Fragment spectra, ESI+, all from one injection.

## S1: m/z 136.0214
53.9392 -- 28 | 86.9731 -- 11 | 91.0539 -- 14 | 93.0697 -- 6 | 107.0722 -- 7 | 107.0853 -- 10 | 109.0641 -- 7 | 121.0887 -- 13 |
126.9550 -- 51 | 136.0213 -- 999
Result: Unknown. RT 2.2 min.

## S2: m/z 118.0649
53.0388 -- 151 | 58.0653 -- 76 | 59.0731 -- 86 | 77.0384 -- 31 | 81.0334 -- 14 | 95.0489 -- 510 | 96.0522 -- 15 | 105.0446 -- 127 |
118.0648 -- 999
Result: Best ion formula, uncertain: C8H8N+. RT 2.2 min.

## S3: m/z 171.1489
70.9577 -- 12 | 72.0443 -- 300 "C3H6NO+ (loss of C6H13N)" | 72.9111 -- 51 | 72.9155 -- 75 | 72.9370 -- 15 | 83.0853 -- 53 "C6H11+ (loss of C3H8N2O)" | 89.0707 -- 571 "C3H9N2O+ (loss of C6H10)" | 90.0740 -- 13 |
113.9636 -- 24 | 130.9785 -- 54 | 131.9739 -- 16 | 132.0655 -- 28 | 148.9774 -- 12 | 148.9895 -- 61 | 171.1487 -- 999 "precursor"
Result: C9H19N2O+; most likely C9H18N2O as [M+H]+. No structure assigned. This scan alone may not settle the call. RT 2.3 min.
Possible structures for C9H18N2O [M+H]+ (probability): 3-Cyclohexyl-1,1-dimethylurea, CN(C)C(=O)NC1CCCCC1: 0.26; none of these: 0.74

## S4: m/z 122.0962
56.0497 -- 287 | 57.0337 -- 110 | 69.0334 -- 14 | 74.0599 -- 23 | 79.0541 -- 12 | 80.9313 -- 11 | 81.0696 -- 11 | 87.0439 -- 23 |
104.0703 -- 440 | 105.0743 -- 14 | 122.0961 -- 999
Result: Ion formula C8H12N+; adduct and structure open. RT 2.4 min.

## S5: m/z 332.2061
89.0593 -- 645 "C4H9O2+ (piece *CCOCCO)" | 93.0697 -- 60 "C7H9+" | 121.0645 -- 999 "C8H9O+ (piece *CCOc1ccccc1)" | 133.0854 -- 327 "C6H13O3+ (piece *CCOCCOCCO)" | 135.9034 -- 40 | 147.0810 -- 74 | 165.0905 -- 445 "C10H13O2+ (piece *CCOCCOc1ccccc1)" | 166.0936 -- 48 |
199.8010 -- 35 | 209.1178 -- 70 | 260.2925 -- 41 | 316.1569 -- 40 | 326.9407 -- 59
Result: [M+NH4]+ of C16H26O6, probably 2-[2-[2-[2-(2-phenoxyethoxy)ethoxy]ethoxy]ethoxy]ethanol, OCCOCCOCCOCCOCCOc1ccccc1. Likely class: Phenol ethers. RT 2.4 min.
Possible structures for C16H26O6 [M+NH4]+ (probability): 2-[2-[2-[2-(2-phenoxyethoxy)ethoxy]ethoxy]ethoxy]ethanol, OCCOCCOCCOCCOCCOc1ccccc1: 0.74; none of these: 0.26

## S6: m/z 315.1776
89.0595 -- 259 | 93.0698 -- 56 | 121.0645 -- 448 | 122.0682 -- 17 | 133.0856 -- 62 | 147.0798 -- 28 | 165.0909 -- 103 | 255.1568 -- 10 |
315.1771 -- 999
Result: By mass alone: 133.0856 C6H13O3+, 121.0645 C8H9O+, 93.0698 C7H9+, 89.0595 C4H9O2+. RT 2.4 min.

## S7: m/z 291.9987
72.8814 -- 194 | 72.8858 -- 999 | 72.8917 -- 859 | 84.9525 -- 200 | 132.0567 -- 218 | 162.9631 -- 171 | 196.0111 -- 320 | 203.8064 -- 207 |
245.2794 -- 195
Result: Likely inorganic or metal-containing ion. RT 2.4 min.

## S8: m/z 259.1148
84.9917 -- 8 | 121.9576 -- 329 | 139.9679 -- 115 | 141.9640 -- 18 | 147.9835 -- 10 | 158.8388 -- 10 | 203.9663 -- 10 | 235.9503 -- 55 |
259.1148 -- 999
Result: Likely inorganic or metal-containing ion. RT 2.5 min.

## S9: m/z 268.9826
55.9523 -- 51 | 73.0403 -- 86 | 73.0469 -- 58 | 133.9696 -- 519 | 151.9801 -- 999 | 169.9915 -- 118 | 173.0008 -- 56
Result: Likely inorganic or metal-containing ion. RT 2.5 min.

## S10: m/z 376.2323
87.0440 -- 21 | 89.0595 -- 636 "C4H9O2+ (piece *CCOCCO)" | 90.0629 -- 65 | 93.0698 -- 61 "C7H9+" | 121.0646 -- 999 "C8H9O+ (piece *CCOc1ccccc1)" | 122.0682 -- 155 | 133.0857 -- 294 "C6H13O3+ (piece *CCOCCOCCO)" | 147.0802 -- 57 "C10H11O+" |
165.0908 -- 399 "C10H13O2+ (piece *CCOCCOc1ccccc1)" | 166.0941 -- 77 | 177.1113 -- 21 | 209.1164 -- 49
Result: [M+NH4]+ of C18H30O7, probably OCCOCCOCCOCCOCCOCCOc1ccccc1. Likely class: Phenol ethers. RT 2.5 min.
Possible structures for C18H30O7 [M+NH4]+ (probability): OCCOCCOCCOCCOCCOCCOc1ccccc1: 0.76; none of these: 0.24

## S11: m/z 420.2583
87.0438 -- 53 "C4H7O2+" | 89.0595 -- 671 "C4H9O2+ (piece *CCOCCO)" | 93.0697 -- 67 "C7H9+" | 121.0645 -- 999 "C8H9O+ (piece *CCOc1ccccc1)" | 122.0676 -- 41 | 133.0856 -- 375 "C6H13O3+ (piece *CCOCCOCCO)" | 147.0800 -- 63 "C10H11O+" | 165.0906 -- 427 "C10H13O2+ (piece *CCOCCOc1ccccc1)" |
166.0943 -- 28 | 177.1119 -- 46 "C8H17O4+ (piece *CCOCCOCCOCCO)" | 209.1169 -- 84 "C12H17O3+ (piece *CCOCCOCCOc1ccccc1)"
Result: [M+NH4]+ of C20H34O8, probably OCCOCCOCCOCCOCCOCCOCCOc1ccccc1. Likely class: Phenol ethers. RT 2.6 min.
Possible structures for C20H34O8 [M+NH4]+ (probability): OCCOCCOCCOCCOCCOCCOCCOc1ccccc1: 0.78; none of these: 0.22

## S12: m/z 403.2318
89.0594 -- 593 "C4H9O2+ (piece *CCOCCO)" | 93.0696 -- 129 "C7H9+" | 121.0645 -- 999 "C8H9O+ (piece *CCOc1ccccc1)" | 122.0679 -- 35 | 133.0856 -- 170 "C6H13O3+ (piece *CCOCCOCCO)" | 147.0794 -- 80 "C10H11O+" | 165.0905 -- 216 "C10H13O2+ (piece *CCOCCOc1ccccc1)"
Result: [M+H]+ of C20H34O8, probably OCCOCCOCCOCCOCCOCCOCCOc1ccccc1. Likely class: Phenol ethers. RT 2.6 min.
Possible structures for C20H34O8 [M+H]+ (probability): OCCOCCOCCOCCOCCOCCOCCOc1ccccc1: 0.72; none of these: 0.28

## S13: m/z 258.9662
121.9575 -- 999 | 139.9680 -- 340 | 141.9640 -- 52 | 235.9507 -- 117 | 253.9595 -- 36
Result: Likely inorganic or metal-containing ion. RT 2.6 min.

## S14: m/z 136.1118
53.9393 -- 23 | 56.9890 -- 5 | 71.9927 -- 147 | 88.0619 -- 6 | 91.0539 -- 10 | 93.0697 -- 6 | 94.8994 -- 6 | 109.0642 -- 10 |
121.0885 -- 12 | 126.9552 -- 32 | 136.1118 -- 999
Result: Ion formula C9H14N+; adduct and structure open. RT 2.6 min.

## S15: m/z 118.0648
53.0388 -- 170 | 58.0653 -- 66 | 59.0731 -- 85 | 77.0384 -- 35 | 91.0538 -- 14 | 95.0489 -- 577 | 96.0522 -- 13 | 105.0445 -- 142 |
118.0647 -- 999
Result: Best ion formula, uncertain: C8H8N+. RT 2.6 min.

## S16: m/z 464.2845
87.0439 -- 72 "C4H7O2+" | 89.0595 -- 741 "C4H9O2+" | 93.0696 -- 70 "C7H9+" | 107.0699 -- 24 | 121.0645 -- 999 "C8H9O+" | 122.0677 -- 44 | 133.0856 -- 386 "C6H13O3+" | 147.0803 -- 73 "C10H11O+" |
149.0958 -- 22 | 165.0906 -- 454 "C10H13O2+" | 166.0940 -- 22 | 177.1118 -- 57 "C8H17O4+" | 209.1167 -- 80 "C12H17O3+"
Result: [M+NH4]+ of C22H38O9; best candidate, uncertain: OCCOCCOCCOCCOCCOCCOCCOCCOc1ccccc1. Likely class: Phenol ethers. RT 2.6 min.
Possible structures for C22H38O9 [M+NH4]+ (probability): OCCOCCOCCOCCOCCOCCOCCOCCOc1ccccc1: 0.68; none of these: 0.32

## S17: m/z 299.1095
123.1167 -- 52 "C9H15+" | 211.0571 -- 111 "C8H12NaO5+ (loss of C4H8O2)" | 271.0789 -- 45 "C10H16NaO7+ (loss of C2H4)" | 299.1096 -- 999 "precursor"
Result: [M+Na]+ of C12H20O7; best candidate, uncertain: Triethyl citrate, CCOC(=O)CC(O)(CC(=O)OCC)C(=O)OCC. Likely class: Carboxylic acids and derivatives. RT 2.7 min.
Possible structures for C12H20O7 [M+Na]+ (probability): Triethyl citrate, CCOC(=O)CC(O)(CC(=O)OCC)C(=O)OCC: 0.60; none of these: 0.40

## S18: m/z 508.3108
87.0439 -- 76 "C4H7O2+" | 89.0595 -- 741 "C4H9O2+ (piece *CCOCCO)" | 93.0697 -- 69 "C7H9+" | 121.0645 -- 999 "C8H9O+ (piece *CCOc1ccccc1)" | 122.0678 -- 43 | 133.0856 -- 375 "C6H13O3+ (piece *CCOCCOCCO)" | 147.0801 -- 77 "C10H11O+" | 149.0957 -- 21 |
165.0906 -- 408 "C10H13O2+ (piece *CCOCCOc1ccccc1)" | 166.0943 -- 21 | 177.1116 -- 52 "C8H17O4+ (piece *CCOCCOCCOCCO)" | 209.1168 -- 73 "C12H17O3+ (piece *CCOCCOCCOc1ccccc1)"
Result: [M+NH4]+ of C24H42O10, probably OCCOCCOCCOCCOCCOCCOCCOCCOCCOc1ccccc1. Likely class: Phenol ethers. RT 2.7 min.
Possible structures for C24H42O10 [M+NH4]+ (probability): OCCOCCOCCOCCOCCOCCOCCOCCOCCOc1ccccc1: 0.76; none of these: 0.24

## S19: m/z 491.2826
87.0442 -- 33 | 89.0595 -- 710 "C4H9O2+ (piece *CCOCCO)" | 91.0539 -- 37 | 93.0696 -- 112 "C7H9+" | 121.0646 -- 999 "C8H9O+ (piece *CCOc1ccccc1)" | 122.0678 -- 27 | 133.0856 -- 205 "C6H13O3+ (piece *CCOCCOCCO)" | 147.0800 -- 73 "C10H11O+" |
165.0908 -- 241 "C10H13O2+ (piece *CCOCCOc1ccccc1)"
Result: [M+H]+ of C24H42O10, probably OCCOCCOCCOCCOCCOCCOCCOCCOCCOc1ccccc1. RT 2.7 min.
Possible structures for C24H42O10 [M+H]+ (probability): OCCOCCOCCOCCOCCOCCOCCOCCOCCOc1ccccc1: 0.74; none of these: 0.26

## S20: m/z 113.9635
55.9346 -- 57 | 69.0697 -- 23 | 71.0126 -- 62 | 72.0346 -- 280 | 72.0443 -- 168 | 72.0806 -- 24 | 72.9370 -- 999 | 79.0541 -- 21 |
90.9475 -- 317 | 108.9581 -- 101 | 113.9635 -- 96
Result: Likely inorganic or metal-containing ion. RT 2.8 min.

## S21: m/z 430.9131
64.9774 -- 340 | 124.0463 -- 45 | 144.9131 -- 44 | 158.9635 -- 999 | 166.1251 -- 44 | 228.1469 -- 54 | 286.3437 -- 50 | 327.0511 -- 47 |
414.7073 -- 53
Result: Likely inorganic or metal-containing ion. RT 2.8 min.

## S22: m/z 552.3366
72.0326 -- 24 | 72.0371 -- 40 | 87.0439 -- 97 "C4H7O2+" | 89.0595 -- 773 "C4H9O2+ (piece *CCOCCO)" | 93.0696 -- 65 "C7H9+" | 107.0701 -- 21 | 119.0487 -- 24 | 121.0645 -- 999 "C8H9O+ (piece *CCOc1ccccc1)" |
122.0678 -- 45 | 131.0701 -- 23 | 133.0856 -- 380 "C6H13O3+ (piece *CCOCCOCCO)" | 147.0800 -- 76 "C10H11O+" | 149.0958 -- 27 | 165.0907 -- 421 "C10H13O2+ (piece *CCOCCOc1ccccc1)" | 166.0941 -- 23 | 177.1117 -- 54 "C8H17O4+ (piece *CCOCCOCCOCCO)" |
209.1165 -- 72 "C12H17O3+ (piece *CCOCCOCCOc1ccccc1)"
Result: [M+NH4]+ of C26H46O11, probably OCCOCCOCCOCCOCCOCCOCCOCCOCCOCCOc1ccccc1. Likely class: Phenol ethers. RT 2.8 min.
Possible structures for C26H46O11 [M+NH4]+ (probability): OCCOCCOCCOCCOCCOCCOCCOCCOCCOCCOc1ccccc1: 0.74; none of these: 0.26

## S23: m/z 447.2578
87.0439 -- 31 | 89.0594 -- 643 "C4H9O2+" | 93.0697 -- 111 "C7H9+" | 107.0700 -- 31 | 121.0644 -- 999 "C8H9O+" | 133.0853 -- 147 "C6H13O3+" | 147.0797 -- 47 "C10H11O+" | 158.9636 -- 39 |
159.0160 -- 25 | 165.0904 -- 223 "C10H13O2+" | 430.4600 -- 28
Result: [M+H]+ of C22H38O9; best candidate, uncertain: OCCOCCOCCOCCOCCOCCOCCOCCOc1ccccc1. Likely class: Phenol ethers. RT 2.8 min.
Possible structures for C22H38O9 [M+H]+ (probability): OCCOCCOCCOCCOCCOCCOCCOCCOc1ccccc1: 0.63; none of these: 0.37

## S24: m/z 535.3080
73.0487 -- 157 | 73.0533 -- 76 | 87.0438 -- 116 "C4H7O2+" | 89.0595 -- 640 "C4H9O2+ (piece *CCOCCO)" | 93.0696 -- 120 "C7H9+" | 108.9260 -- 22 | 121.0645 -- 999 "C8H9O+ (piece *CCOc1ccccc1)" | 133.0858 -- 219 "C6H13O3+ (piece *CCOCCOCCO)" |
147.0804 -- 28 | 165.0908 -- 291 "C10H13O2+ (piece *CCOCCOc1ccccc1)" | 173.8757 -- 22 | 177.1116 -- 24 | 376.8869 -- 34 | 427.4468 -- 26 | 525.8134 -- 21
Result: [M+H]+ of C26H46O11, probably OCCOCCOCCOCCOCCOCCOCCOCCOCCOCCOc1ccccc1. Likely class: Phenol ethers. RT 2.8 min.
Possible structures for C26H46O11 [M+H]+ (probability): OCCOCCOCCOCCOCCOCCOCCOCCOCCOCCOc1ccccc1: 0.71; none of these: 0.29

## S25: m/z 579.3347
87.0438 -- 127 "C4H7O2+" | 89.0595 -- 766 "C4H9O2+" | 93.0696 -- 74 "C7H9+" | 106.9328 -- 26 | 121.0644 -- 999 "C8H9O+" | 131.0698 -- 34 | 133.0856 -- 275 "C6H13O3+" | 147.0801 -- 34 |
158.9642 -- 33 | 165.0904 -- 242 "C10H13O2+" | 326.2994 -- 33 | 343.7021 -- 30 | 508.8277 -- 41
Result: [M+H]+ of C28H50O12; best candidate, uncertain: OCCOCCOCCOCCOCCOCCOCCOCCOCCOCCOCCOc1ccccc1. Likely class: Phenol ethers. RT 2.9 min.
Possible structures for C28H50O12 [M+H]+ (probability): OCCOCCOCCOCCOCCOCCOCCOCCOCCOCCOCCOc1ccccc1: 0.68; none of these: 0.32

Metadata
Organism: Staphylococcus aureus
MS platform: Q Exactive Plus
This injection: strain: SA113; extract: trypsin digest in MeOH/H2O 1:1; material: purified lipoprotein Lpl1 tryptic digest
Dataset: Staphylococcus aureus lipopeptides
MassIVE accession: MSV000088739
